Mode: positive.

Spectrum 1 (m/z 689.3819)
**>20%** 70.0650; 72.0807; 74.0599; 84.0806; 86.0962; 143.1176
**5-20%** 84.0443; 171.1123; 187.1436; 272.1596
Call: Likely formula C29H52N8O11 ([M+H]+, ion C29H53N8O11+). Eluted at 229 s.
Fragment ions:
- m/z 70.0650 C4H8N+
- m/z 72.0807 C4H10N+
- m/z 74.0599 C3H8NO+
- m/z 84.0443 C4H6NO+
- m/z 84.0806 C5H10N+
- m/z 86.0962 C5H12N+
- m/z 143.1176 C7H15N2O+
- m/z 171.1123 C8H15N2O2+
- m/z 187.1436 C9H19N2O2+
- m/z 272.1596 C12H22N3O4+

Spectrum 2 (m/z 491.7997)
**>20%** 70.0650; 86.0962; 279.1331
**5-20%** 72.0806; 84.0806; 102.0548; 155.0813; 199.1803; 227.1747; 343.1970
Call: By mass alone: 155.0813 C7H11N2O2+, 102.0548 C4H8NO2+, 86.0962 C5H12N+, 84.0806 C5H10N+, 72.0806 C4H10N+, 70.0650 C4H8N+. Possible markers: 86.0962 (leucine or isoleucine immonium), 70.0650 (proline immonium). Formula: undetermined. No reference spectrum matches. Eluted at 232 s.

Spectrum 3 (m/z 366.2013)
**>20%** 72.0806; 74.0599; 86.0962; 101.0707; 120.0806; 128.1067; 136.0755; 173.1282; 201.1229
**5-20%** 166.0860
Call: Tentatively Thr-Val-Phe, CC(C)C(NC(=O)C(N)C(C)O)C(=O)NC(Cc1ccccc1)C(=O)O or a related isomer (C18H27N3O5, [M+H]+). Class: Polypeptides. Eluted at 229 s.
Fragment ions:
- m/z 72.0806 C4H10N+
- m/z 74.0599 C3H8NO+
- m/z 86.0962 C5H12N+
- m/z 101.0707 C4H9N2O+
- m/z 120.0806 C8H10N+
- m/z 128.1067 C7H14NO+
- m/z 136.0755 C8H10NO+
- m/z 166.0860 C9H12NO2+
- m/z 173.1282 C8H17N2O2+
- m/z 201.1229 C9H17N2O3+
Chance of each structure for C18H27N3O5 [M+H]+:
- 0.58 Thr-Val-Phe, CC(C)C(NC(=O)C(N)C(C)O)C(=O)NC(Cc1ccccc1)C(=O)O
- 0.03 Val-Thr-Phe, CC(C)C(N)C(=O)NC(C(=O)NC(Cc1ccccc1)C(=O)O)C(C)O
- 0.39 none of these

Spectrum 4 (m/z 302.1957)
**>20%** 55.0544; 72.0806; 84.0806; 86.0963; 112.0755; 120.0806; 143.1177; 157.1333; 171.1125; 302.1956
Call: Ion formula probably C15H28NO5+. This scan alone may not settle the call. Eluted at 228 s.
Fragment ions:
- m/z 55.0544 C4H7+
- m/z 72.0806 C4H10N+
- m/z 84.0806 C5H10N+
- m/z 86.0963 C5H12N+
- m/z 112.0755 C6H10NO+
- m/z 120.0806 C8H10N+
- m/z 302.1956 precursor
Chance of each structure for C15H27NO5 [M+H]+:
- 0.10 CC1CCCC(CC(=O)OC(CC(=O)[O-])C[N+](C)(C)C)O1 (in silico)
- 0.90 none of these

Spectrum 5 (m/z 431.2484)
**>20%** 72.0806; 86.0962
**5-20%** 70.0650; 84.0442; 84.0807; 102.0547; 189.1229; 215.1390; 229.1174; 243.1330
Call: Tentatively CCC(C)C(N)C(=O)NC(C)C(=O)NC(C(=O)NC(CCC(=O)O)C(=O)O)C(C)C or a related isomer (C19H34N4O7, [M+H]+). Eluted at 230 s.
Fragment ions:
- m/z 70.0650 C4H8N+
- m/z 72.0806 C4H10N+
- m/z 84.0442 C4H6NO+
- m/z 84.0807 C5H10N+
- m/z 86.0962 C5H12N+
- m/z 102.0547 C4H8NO2+
- m/z 189.1229 C8H17N2O3+
- m/z 215.1390 C10H19N2O3+
- m/z 229.1174 C10H17N2O4+
- m/z 243.1330 C11H19N2O4+

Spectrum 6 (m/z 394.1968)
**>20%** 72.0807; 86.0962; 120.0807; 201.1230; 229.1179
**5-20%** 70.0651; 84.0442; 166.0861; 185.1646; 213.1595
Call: Tentatively Val-Glu-Phe, CC(C)C(N)C(=O)NC(CCC(=O)O)C(=O)NC(Cc1ccccc1)C(=O)O or a related isomer (C19H27N3O6, [M+H]+). Class: Carboxylic acids and derivatives. Eluted at 231 s.
Fragment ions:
- m/z 70.0651 C4H8N+
- m/z 72.0807 C4H10N+
- m/z 84.0442 C4H6NO+
- m/z 86.0962 C5H12N+
- m/z 120.0807 C8H10N+
- m/z 166.0861 C9H12NO2+
- m/z 185.1646 C10H21N2O+
- m/z 201.1230 C9H17N2O3+
- m/z 213.1595 C11H21N2O2+
- m/z 229.1179 C10H17N2O4+
Chance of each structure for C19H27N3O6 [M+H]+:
- 0.69 Val-Glu-Phe, CC(C)C(N)C(=O)NC(CCC(=O)O)C(=O)NC(Cc1ccccc1)C(=O)O
- 0.31 none of these

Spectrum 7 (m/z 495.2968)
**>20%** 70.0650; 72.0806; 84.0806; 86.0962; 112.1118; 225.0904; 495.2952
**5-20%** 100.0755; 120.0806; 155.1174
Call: Likely formula C28H38N4O4 ([M+H]+, ion C28H39N4O4+). Eluted at 225 s.
Fragment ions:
- m/z 70.0650 C4H8N+
- m/z 72.0806 C4H10N+
- m/z 84.0806 C5H10N+
- m/z 86.0962 C5H12N+
- m/z 100.0755 C5H10NO+
- m/z 112.1118 C7H14N+
- m/z 120.0806 C8H10N+
- m/z 155.1174 C8H15N2O+
- m/z 225.0904 C15H13O2+
- m/z 495.2952 precursor
Chance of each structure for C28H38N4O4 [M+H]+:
- 0.17 O=C1CC2NCCCNCCCCN(CCCN1)C(=O)CCc1ccc(O)c(c1)Oc1ccc2cc1 (in silico)
- 0.83 none of these

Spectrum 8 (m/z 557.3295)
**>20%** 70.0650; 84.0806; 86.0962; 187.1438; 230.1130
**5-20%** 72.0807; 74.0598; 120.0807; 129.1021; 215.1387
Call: Likely formula C25H44N6O8 ([M+H]+, ion C25H45N6O8+). Class: Polypeptides. Eluted at 230 s.
Fragment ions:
- m/z 70.0650 C4H8N+
- m/z 72.0807 C4H10N+
- m/z 74.0598 C3H8NO+
- m/z 84.0806 C5H10N+
- m/z 86.0962 C5H12N+
- m/z 120.0807 C8H10N+
- m/z 129.1021 C6H13N2O+
- m/z 187.1438 C9H19N2O2+
- m/z 215.1387 C10H19N2O3+
- m/z 230.1130 C9H16N3O4+

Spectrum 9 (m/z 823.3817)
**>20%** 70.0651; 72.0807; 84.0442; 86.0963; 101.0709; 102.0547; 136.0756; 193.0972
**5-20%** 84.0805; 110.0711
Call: By mass alone: 136.0756 C8H10NO+, 110.0711 C5H8N3+, 102.0547 C4H8NO2+, 101.0709 C4H9N2O+, 86.0963 C5H12N+, 84.0805 C5H10N+, 84.0442 C4H6NO+, 72.0807 C4H10N+, 70.0651 C4H8N+. Possible markers: 136.0756 (tyrosine immonium), 110.0711 (histidine immonium), 86.0963 (leucine or isoleucine immonium). Formula: undetermined. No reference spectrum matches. Eluted at 233 s.

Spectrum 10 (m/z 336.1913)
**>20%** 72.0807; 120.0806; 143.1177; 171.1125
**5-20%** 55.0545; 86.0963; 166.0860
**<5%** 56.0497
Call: Likely formula C17H25N3O4 ([M+H]+, ion C17H26N3O4+). Class: Polypeptides. Eluted at 233 s.
Fragment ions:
- m/z 55.0545 C4H7+
- m/z 72.0807 C4H10N+
- m/z 86.0963 C5H12N+
- m/z 120.0806 C8H10N+
- m/z 143.1177 C7H15N2O+
- m/z 166.0860 C9H12NO2+
- m/z 171.1125 C8H15N2O2+
Chance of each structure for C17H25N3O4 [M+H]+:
- 0.24 Ala-Val-Phe, CC(N)C(=O)NC(C(=O)NC(Cc1ccccc1)C(=O)O)C(C)C
- 0.22 Val-Ala-Phe, CC(NC(=O)C(N)C(C)C)C(=O)NC(Cc1ccccc1)C(=O)O
- 0.54 none of these

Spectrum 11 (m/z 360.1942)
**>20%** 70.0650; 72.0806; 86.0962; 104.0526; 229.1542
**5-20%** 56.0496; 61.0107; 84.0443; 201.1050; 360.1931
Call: Likely formula C16H29N3O4S ([M+H]+, ion C16H30N3O4S+). This scan alone may not settle the call. Eluted at 232 s.
Fragment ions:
- m/z 56.0496 C3H6N+
- m/z 61.0107 C2H5S+
- m/z 70.0650 C4H8N+
- m/z 72.0806 C4H10N+
- m/z 84.0443 C4H6NO+
- m/z 86.0962 C5H12N+
- m/z 104.0526 C4H10NS+
- m/z 201.1050 C9H17N2OS+
- m/z 229.1542 C11H21N2O3+
- m/z 360.1931 precursor
Chance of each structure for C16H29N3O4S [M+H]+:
- 0.14 Met-Pro-Leu, CSCCC(N)C(=O)N1CCCC1C(=O)NC(CC(C)C)C(=O)O
- 0.12 Met-Pro-Ile, CCC(C)C(NC(=O)C1CCCN1C(=O)C(N)CCSC)C(=O)O
- 0.74 none of these

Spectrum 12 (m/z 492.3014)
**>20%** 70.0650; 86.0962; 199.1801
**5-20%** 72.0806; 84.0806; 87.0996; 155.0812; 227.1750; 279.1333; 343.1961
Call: Ion formula probably C21H42N5O8+. This ion alone may not settle the call. Eluted at 232 s.
Fragment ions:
- m/z 70.0650 C4H8N+
- m/z 72.0806 C4H10N+
- m/z 84.0806 C5H10N+
- m/z 86.0962 C5H12N+
- m/z 155.0812 C7H11N2O2+
- m/z 199.1801 C11H23N2O+
- m/z 227.1750 C12H23N2O2+
- m/z 343.1961 C15H27N4O5+

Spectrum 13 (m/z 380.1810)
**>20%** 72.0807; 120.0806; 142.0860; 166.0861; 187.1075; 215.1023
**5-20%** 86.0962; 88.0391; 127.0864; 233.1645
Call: Tentatively Asp-Val-Phe, CC(C)C(NC(=O)C(N)CC(=O)O)C(=O)NC(Cc1ccccc1)C(=O)O or a related isomer (C18H25N3O6, [M+H]+). Class: Polypeptides. Eluted at 234 s.
Fragment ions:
- m/z 72.0807 C4H10N+
- m/z 86.0962 C5H12N+
- m/z 88.0391 C3H6NO2+
- m/z 120.0806 C8H10N+
- m/z 127.0864 C6H11N2O+
- m/z 142.0860 C7H12NO2+
- m/z 166.0861 C9H12NO2+
- m/z 187.1075 C8H15N2O3+
- m/z 215.1023 C9H15N2O4+
- m/z 233.1645 C14H21N2O+
Chance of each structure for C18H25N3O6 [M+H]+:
- 0.66 Asp-Val-Phe, CC(C)C(NC(=O)C(N)CC(=O)O)C(=O)NC(Cc1ccccc1)C(=O)O
- 0.34 none of these

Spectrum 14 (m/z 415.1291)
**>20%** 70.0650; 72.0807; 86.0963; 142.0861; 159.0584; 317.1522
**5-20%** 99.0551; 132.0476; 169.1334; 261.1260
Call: [M+H]+ of C14H27N2O8PS, probably CCC(=O)SCCNC(=O)CCNC(=O)C(O)C(C)(C)COP(=O)(O)O. Class: Carboxylic acids and derivatives. Eluted at 232 s.
Fragment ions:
- m/z 70.0650 C4H8N+
- m/z 72.0807 C4H10N+
- m/z 86.0963 C5H12N+
- m/z 99.0551 C4H7N2O+
- m/z 132.0476 C5H10NOS+ from *NCCSC(=O)CC
- m/z 142.0861 C7H12NO2+
- m/z 159.0584 C6H11N2OS+
- m/z 169.1334 C9H17N2O+
- m/z 261.1260 C11H21N2O3S+
- m/z 317.1522 C14H25N2O4S+ from *CC(C)(C)C(O)C(=O)NCCC(=O)NCCSC(=O)CC
Chance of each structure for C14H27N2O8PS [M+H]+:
- 0.76 CCC(=O)SCCNC(=O)CCNC(=O)C(O)C(C)(C)COP(=O)(O)O
- 0.24 none of these

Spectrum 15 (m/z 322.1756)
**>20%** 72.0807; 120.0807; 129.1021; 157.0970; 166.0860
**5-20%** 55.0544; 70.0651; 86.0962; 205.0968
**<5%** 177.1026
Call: Tentatively Val-Gly-Phe, CC(C)C(N)C(=O)NCC(=O)NC(Cc1ccccc1)C(=O)O or a related isomer (C16H23N3O4, [M+H]+). Eluted at 231 s.
Fragment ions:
- m/z 55.0544 C4H7+
- m/z 70.0651 C4H8N+
- m/z 72.0807 C4H10N+
- m/z 86.0962 C5H12N+
- m/z 120.0807 C8H10N+
- m/z 129.1021 C6H13N2O+
- m/z 157.0970 C7H13N2O2+
- m/z 166.0860 C9H12NO2+
- m/z 177.1026 C10H13N2O+
- m/z 205.0968 C11H13N2O2+
Chance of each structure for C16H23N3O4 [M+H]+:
- 0.68 Val-Gly-Phe, CC(C)C(N)C(=O)NCC(=O)NC(Cc1ccccc1)C(=O)O
- 0.32 none of these

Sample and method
Species: Mus musculus
Mass spectrometer: Q Exactive
Study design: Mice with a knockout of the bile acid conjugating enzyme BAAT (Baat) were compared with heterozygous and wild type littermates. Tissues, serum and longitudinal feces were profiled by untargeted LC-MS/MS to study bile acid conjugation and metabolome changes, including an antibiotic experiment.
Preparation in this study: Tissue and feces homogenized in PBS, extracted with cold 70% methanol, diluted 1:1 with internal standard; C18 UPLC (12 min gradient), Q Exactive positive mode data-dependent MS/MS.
Sample: extract: 70% methanol; material: feces
Title: BAAT knockout mouse metabolome
MassIVE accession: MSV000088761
